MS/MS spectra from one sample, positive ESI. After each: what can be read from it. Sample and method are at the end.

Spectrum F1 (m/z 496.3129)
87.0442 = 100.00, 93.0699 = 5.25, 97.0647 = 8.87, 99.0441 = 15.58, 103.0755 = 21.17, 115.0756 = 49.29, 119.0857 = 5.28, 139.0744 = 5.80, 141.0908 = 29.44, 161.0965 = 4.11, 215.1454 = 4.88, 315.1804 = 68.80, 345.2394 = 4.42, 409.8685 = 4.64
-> Small ions: 119.0857 C9H11+, 115.0756 C6H11O2+, 103.0755 C5H11O2+, 99.0441 C5H7O2+, 97.0647 C6H9O+, 93.0699 C7H9+, 87.0442 C4H7O2+. RT 294 s.

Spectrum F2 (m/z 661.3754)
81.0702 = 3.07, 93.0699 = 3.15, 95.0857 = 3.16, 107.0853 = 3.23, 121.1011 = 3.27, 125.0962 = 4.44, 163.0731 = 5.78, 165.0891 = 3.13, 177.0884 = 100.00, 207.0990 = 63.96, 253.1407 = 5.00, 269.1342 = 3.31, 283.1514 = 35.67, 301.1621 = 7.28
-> Formula candidates: C31H58NaO13+ (94% of fragment height). RT 298 s.

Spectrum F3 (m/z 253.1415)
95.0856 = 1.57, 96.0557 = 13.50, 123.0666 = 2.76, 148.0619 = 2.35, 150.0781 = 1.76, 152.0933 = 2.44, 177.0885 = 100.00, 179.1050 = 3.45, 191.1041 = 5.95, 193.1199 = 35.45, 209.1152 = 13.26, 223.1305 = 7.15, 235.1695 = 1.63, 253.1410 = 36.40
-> Formula candidates: C10H17N6O2+ (97% of fragment height). Mass differences fit C2H4O2 to 193.1199. Small ions: 96.0557 C4H6N3+. RT 312 s.

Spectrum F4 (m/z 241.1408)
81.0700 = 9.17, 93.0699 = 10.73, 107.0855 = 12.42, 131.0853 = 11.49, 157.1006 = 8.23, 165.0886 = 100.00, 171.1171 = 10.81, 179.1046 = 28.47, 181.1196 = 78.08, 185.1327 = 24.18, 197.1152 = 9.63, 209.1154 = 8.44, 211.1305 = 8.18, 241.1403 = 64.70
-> Ion formula probably C11H22NaO4+. Estimated probability 0.66. RT 318 s.
Peak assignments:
81.0700 C6H9+ (loss of C5H13NaO4)
93.0699 C7H9+ (loss of C4H13NaO4)
107.0855 C8H11+ (loss of C3H11NaO4)
131.0853 C10H11+ (loss of CH11NaO4)
165.0886 C8H14NaO2+ (loss of C3H8O2)
179.1046 C9H16NaO2+ (loss of C2H6O2)
181.1196 C9H18NaO2+ (loss of C2H4O2)
197.1152 C9H18NaO3+ (loss of C2H4O)
209.1154 C10H18NaO3+ (loss of CH4O)
211.1305 C10H20NaO3+ (loss of CH2O)
241.1403 precursor

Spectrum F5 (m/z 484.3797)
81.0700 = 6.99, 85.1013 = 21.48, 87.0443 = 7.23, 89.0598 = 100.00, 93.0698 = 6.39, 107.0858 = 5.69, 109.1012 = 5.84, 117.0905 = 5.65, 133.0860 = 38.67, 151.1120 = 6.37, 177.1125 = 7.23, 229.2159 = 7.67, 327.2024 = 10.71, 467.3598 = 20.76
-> Small ions: 151.1120 C10H15O+, 133.0860 C6H13O3+, 109.1012 C8H13+, 107.0858 C8H11+, 93.0698 C7H9+, 89.0598 C4H9O2+, 87.0443 C4H7O2+, 85.1013 C6H13+, 81.0700 C6H9+. Commonly read as 133.0860 (polyethylene glycol unit), 89.0598 (polyethylene glycol unit), though other structures fit. RT 353 s.

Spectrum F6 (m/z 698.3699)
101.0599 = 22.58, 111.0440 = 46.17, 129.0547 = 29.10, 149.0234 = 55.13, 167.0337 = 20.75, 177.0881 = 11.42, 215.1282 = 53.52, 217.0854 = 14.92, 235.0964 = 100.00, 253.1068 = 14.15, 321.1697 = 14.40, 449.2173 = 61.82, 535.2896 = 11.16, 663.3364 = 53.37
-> Small ions: 129.0547 C6H9O3+, 111.0440 C6H7O2+, 101.0599 C5H9O2+. RT 360 s.

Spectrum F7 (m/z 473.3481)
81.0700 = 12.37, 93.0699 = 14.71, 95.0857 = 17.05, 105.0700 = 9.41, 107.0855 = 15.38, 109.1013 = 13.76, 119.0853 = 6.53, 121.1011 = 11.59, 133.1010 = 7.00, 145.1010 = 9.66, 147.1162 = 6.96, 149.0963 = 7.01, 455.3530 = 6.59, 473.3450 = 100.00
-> Formula candidates: C26H49O7+ (91% of fragment height). The first would be C26H48O7 as [M+H]+. Assuming C26H49O7+: fragments: 149.0963 C10H13O+, 147.1162 C11H15+, 145.1010 C11H13+, 133.1010 C10H13+, 119.0853 C9H11+, 109.1013 C8H13+, 107.0855 C8H11+, 105.0700 C8H9+, 95.0857 C7H11+, 93.0699 C7H9+, 81.0700 C6H9+. RT 397 s.

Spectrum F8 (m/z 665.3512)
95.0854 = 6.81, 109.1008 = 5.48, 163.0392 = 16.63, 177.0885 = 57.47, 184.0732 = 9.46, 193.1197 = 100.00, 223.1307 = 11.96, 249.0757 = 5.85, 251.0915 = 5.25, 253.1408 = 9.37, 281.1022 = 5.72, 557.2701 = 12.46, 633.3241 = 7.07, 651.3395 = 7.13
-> Likely formula C33H54O12 ([M+Na]+, ion C33H54NaO12+). This ion alone may not settle the call. Estimated probability 0.81. RT 406 s.
Peak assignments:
95.0854 C7H11+
109.1008 C8H13+
163.0392 C9H7O3+
177.0885 C9H14NaO2+
193.1197 C10H18NaO2+
223.1307 C11H20NaO3+
249.0757 C13H13O5+
251.0915 C13H15O5+
253.1408 C12H22NaO4+
281.1022 C14H17O6+
633.3241 C32H50NaO11+ (loss of CH4O)

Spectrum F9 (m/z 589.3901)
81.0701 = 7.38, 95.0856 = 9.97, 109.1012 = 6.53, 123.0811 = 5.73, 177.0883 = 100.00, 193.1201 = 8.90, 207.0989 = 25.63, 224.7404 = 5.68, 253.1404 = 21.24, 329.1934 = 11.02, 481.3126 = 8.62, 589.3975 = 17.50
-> Small ions: 123.0811 C8H11O+, 109.1012 C8H13+, 95.0856 C7H11+, 81.0701 C6H9+. RT 426 s.

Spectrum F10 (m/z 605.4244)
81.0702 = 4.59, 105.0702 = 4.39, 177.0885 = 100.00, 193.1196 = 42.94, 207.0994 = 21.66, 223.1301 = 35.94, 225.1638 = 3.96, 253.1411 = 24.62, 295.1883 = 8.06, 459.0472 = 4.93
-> Formula candidates: C30H62NaO10+ (95% of fragment height). The first would be C30H62O10 as [M+Na]+. Assuming C30H62NaO10+: peaks explained: 105.0702 C8H9+, 81.0702 C6H9+. RT 437 s.

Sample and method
Organism listed for the study: Homo sapiens
Acquired on: Q Exactive
Run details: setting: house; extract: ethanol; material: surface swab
Study: Homechem LCMS data
Tags: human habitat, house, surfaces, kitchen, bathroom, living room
